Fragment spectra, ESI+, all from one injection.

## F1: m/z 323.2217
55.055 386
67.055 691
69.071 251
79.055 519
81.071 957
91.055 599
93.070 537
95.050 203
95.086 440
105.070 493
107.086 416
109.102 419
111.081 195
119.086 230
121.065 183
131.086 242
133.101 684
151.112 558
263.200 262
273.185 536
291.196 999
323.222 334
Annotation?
A weak lead: FA 18:4;O2 methyl ester, C19H30O4, [M+H]+. Estimated probability 0.52. Collision energy 27.5.
Annotated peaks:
- 55.055 C4H7+
- 67.055 C5H7+
- 69.071 C5H9+
- 79.055 C6H7+
- 81.071 C6H9+
- 91.055 C7H7+
- 93.070 C7H9+
- 95.050 C6H7O+
- 95.086 C7H11+
- 105.070 C8H9+
- 107.086 C8H11+
- 109.102 C8H13+
- 111.081 C7H11O+
- 119.086 C9H11+
- 121.065 C8H9O+
- 131.086 C10H11+
- 133.101 C10H13+
- 151.112 C10H15O+
- 263.200 C17H27O2+ (C2H4O2 lost)
- 273.185 C18H25O2+ (CH6O2 lost)
- 291.196 C18H27O3+ (CH4O lost)
- 323.222 precursor

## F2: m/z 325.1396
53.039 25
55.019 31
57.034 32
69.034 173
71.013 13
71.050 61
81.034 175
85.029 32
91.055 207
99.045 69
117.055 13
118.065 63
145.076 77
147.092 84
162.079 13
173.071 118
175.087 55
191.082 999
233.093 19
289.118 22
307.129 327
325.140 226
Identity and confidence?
Likely Quinoxalinedione + 2Methyl +, Cc1cc2[nH]c(=O)c(=O)n(CC(O)C(O)C(O)CO)c2cc1C (C15H20N2O6, [M+H]+). Class: Diazanaphthalenes. Estimated probability 0.82. Collision energy 27.5.
Structure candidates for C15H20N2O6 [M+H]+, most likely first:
- Quinoxalinedione + 2Methyl +, Cc1cc2[nH]c(=O)c(=O)n(CC(O)C(O)C(O)CO)c2cc1C (82%)
- none of these (18%)
Annotated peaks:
- 69.034 C4H5O+
- 71.050 C4H7O+
- 81.034 C5H5O+
- 91.055 C7H7+
- 99.045 C5H7O2+
- 118.065 C8H8N+
- 145.076 C9H9N2+
- 147.092 C9H11N2+
- 173.071 C10H9N2O+
- 175.087 C10H11N2O+
- 191.082 C10H11N2O2+
- 307.129 C15H19N2O5+ (H2O lost)
- 325.140 precursor

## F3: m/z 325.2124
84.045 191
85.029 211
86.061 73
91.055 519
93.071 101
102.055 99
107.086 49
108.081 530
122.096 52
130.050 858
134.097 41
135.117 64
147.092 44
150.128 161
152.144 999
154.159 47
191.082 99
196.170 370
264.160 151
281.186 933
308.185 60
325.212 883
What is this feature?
Neutral losses: C5H7NO3 to 196.170. Fragments with one fitting formula: 152.144 C10H18N+, 150.128 C10H16N+, 135.117 C10H15+, 130.050 C5H8NO3+, 122.096 C8H12N+, 108.081 C7H10N+, 102.055 C4H8NO2+, 93.071 C7H9+, 91.055 C7H7+, 86.061 C4H8NO+. Possible markers: 91.055 (benzyl or tropylium). No formula scored well. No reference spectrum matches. Collision energy 27.5.

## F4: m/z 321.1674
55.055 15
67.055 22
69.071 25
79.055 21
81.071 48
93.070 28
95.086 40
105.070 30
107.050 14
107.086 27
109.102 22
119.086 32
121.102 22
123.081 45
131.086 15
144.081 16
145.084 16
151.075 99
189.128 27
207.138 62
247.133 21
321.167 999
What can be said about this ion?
Fragments with one fitting formula: 144.081 C10H10N+, 131.086 C10H11+, 123.081 C8H11O+, 121.102 C9H13+, 119.086 C9H11+, 109.102 C8H13+, 107.086 C8H11+, 107.050 C7H7O+, 105.070 C8H9+, 95.086 C7H11+, 93.070 C7H9+, 81.071 C6H9+, 79.055 C6H7+, 69.071 C5H9+. No formula scored well. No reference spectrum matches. Collision energy 27.5.

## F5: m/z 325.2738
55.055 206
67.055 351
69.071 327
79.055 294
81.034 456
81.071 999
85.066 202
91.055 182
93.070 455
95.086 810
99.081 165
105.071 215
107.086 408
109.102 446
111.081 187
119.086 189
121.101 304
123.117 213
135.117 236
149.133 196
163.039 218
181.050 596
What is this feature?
Likely formula C20H36O3 ([M+H]+, ion C20H37O3+). Estimated probability 0.84. Collision energy 27.5.
Annotated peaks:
- 55.055 C4H7+
- 67.055 C5H7+
- 69.071 C5H9+
- 79.055 C6H7+
- 81.034 C5H5O+
- 81.071 C6H9+
- 85.066 C5H9O+
- 91.055 C7H7+
- 93.070 C7H9+
- 95.086 C7H11+
- 99.081 C6H11O+
- 105.071 C8H9+
- 107.086 C8H11+
- 109.102 C8H13+
- 111.081 C7H11O+
- 119.086 C9H11+
- 121.101 C9H13+
- 123.117 C9H15+
- 135.117 C10H15+
- 149.133 C11H17+

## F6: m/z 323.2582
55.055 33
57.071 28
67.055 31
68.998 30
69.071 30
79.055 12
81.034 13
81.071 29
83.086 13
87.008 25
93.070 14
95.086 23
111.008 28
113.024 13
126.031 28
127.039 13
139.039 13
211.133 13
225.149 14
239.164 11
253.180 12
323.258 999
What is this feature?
[M+H]+ of C20H34O3; a weak lead is 4-hydroxy-6-pentadecylpyran-2-one, CCCCCCCCCCCCCCCc1cc(O)cc(=O)o1 or something close to it. Class: Pyrans. Estimated probability 0.51. Collision energy 27.5.
Structure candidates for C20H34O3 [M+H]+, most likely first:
- 4-hydroxy-6-pentadecylpyran-2-one, CCCCCCCCCCCCCCCc1cc(O)cc(=O)o1 (35%)
- none of these (65%)
Annotated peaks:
- 55.055 C4H7+
- 57.071 C4H9+
- 67.055 C5H7+
- 68.998 C3HO2+
- 69.071 C5H9+
- 79.055 C6H7+
- 81.034 C5H5O+
- 81.071 C6H9+
- 83.086 C6H11+
- 87.008 C3H3O3+
- 93.070 C7H9+
- 95.086 C7H11+
- 111.008 C5H3O3+
- 113.024 C5H5O3+
- 126.031 C6H6O3+•
- 127.039 C6H7O3+
- 139.039 C7H7O3+
- 211.133 C12H19O3+
- 225.149 C13H21O3+ (C7H14 lost)
- 239.164 C14H23O3+ (C6H12 lost)
- 253.180 C15H25O3+ (C5H10 lost)
- 323.258 precursor

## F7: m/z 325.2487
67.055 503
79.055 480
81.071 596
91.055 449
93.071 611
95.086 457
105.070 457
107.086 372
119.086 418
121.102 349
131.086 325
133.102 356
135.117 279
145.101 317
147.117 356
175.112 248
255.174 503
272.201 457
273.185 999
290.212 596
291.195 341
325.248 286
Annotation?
Best ion formula, uncertain: C18H33N2O3+. Estimated probability 0.59. Collision energy 27.5.
Annotated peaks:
- 67.055 C5H7+
- 79.055 C6H7+
- 81.071 C6H9+
- 91.055 C7H7+
- 93.071 C7H9+
- 95.086 C7H11+
- 105.070 C8H9+
- 107.086 C8H11+
- 119.086 C9H11+
- 121.102 C9H13+
- 131.086 C10H11+
- 133.102 C10H13+
- 135.117 C10H15+
- 145.101 C11H13+
- 147.117 C11H15+
- 175.112 C12H15O+
- 272.201 C18H26NO+ (2 H2O + NH3 lost)
- 290.212 C18H28NO2+ (H2O + NH3 lost)
- 325.248 precursor

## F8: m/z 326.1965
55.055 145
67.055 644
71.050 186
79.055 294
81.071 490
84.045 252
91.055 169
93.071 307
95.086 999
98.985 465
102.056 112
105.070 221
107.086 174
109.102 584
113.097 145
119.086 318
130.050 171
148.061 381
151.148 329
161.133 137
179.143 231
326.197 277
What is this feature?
Likely formula C17H27NO5 ([M+H]+, ion C17H28NO5+). Class: Carboxylic acids and derivatives. Estimated probability 0.76. Collision energy 27.5.
Annotated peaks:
- 55.055 C4H7+
- 67.055 C5H7+
- 71.050 C4H7O+
- 79.055 C6H7+
- 81.071 C6H9+
- 84.045 C4H6NO+
- 91.055 C7H7+
- 93.071 C7H9+
- 95.086 C7H11+
- 102.056 C4H8NO2+
- 105.070 C8H9+
- 107.086 C8H11+
- 109.102 C8H13+
- 113.097 C7H13O+
- 119.086 C9H11+
- 130.050 C5H8NO3+
- 148.061 C5H10NO4+
- 151.148 C11H19+
- 161.133 C12H17+
- 179.143 C12H19O+
- 326.197 precursor

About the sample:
Organism listed for the study: Saraca dives
Acquired on: Q Exactive
Project: Reference metabolome of Saraca dives, several tissues, redundant spectra removed
